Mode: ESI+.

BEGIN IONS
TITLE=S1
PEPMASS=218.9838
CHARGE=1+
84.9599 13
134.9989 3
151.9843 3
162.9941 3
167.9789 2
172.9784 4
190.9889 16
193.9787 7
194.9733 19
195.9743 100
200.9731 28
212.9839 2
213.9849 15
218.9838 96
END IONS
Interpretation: Reads as inorganic or metal-containing ion. RT 0.6 min.

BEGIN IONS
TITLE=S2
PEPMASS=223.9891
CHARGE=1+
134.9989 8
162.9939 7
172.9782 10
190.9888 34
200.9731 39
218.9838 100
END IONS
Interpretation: Reads as metal adduct ion. RT 0.6 min.

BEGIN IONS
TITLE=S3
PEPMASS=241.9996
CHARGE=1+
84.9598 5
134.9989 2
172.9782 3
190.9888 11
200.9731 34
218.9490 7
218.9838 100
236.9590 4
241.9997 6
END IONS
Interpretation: Reads as inorganic or metal-containing ion. RT 0.6 min.

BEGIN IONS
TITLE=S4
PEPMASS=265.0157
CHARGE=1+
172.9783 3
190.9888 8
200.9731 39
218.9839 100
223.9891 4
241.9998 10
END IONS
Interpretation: Reads as metal adduct ion. RT 0.6 min.

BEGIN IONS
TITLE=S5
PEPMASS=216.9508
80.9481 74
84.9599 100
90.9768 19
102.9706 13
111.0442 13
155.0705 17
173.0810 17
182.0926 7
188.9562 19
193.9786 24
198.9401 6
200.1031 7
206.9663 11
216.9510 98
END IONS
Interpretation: Reads as inorganic or metal-containing ion. RT 0.6 min.

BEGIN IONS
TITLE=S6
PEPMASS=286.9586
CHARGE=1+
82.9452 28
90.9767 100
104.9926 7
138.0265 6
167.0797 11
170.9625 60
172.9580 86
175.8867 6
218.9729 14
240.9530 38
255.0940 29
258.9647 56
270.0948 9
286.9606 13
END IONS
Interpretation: Reads as inorganic or metal-containing ion. RT 0.6 min.

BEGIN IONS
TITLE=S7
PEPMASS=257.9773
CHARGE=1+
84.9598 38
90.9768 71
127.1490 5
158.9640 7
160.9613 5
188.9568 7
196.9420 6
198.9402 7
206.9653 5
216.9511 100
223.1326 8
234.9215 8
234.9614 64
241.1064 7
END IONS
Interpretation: Reads as inorganic or metal-containing ion. RT 0.6 min.

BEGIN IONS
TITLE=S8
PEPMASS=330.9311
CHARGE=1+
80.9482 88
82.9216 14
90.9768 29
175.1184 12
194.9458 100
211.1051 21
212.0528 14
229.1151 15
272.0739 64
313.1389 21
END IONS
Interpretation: Reads as inorganic or metal-containing ion. RT 0.6 min.

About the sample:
Source given for the study: Ocean Environmental Samples
MS platform: Q Exactive
Method: Q Exactive LC-MS
Dataset: 220420 PlumesBlooms EnvMetabOrbi
Accession: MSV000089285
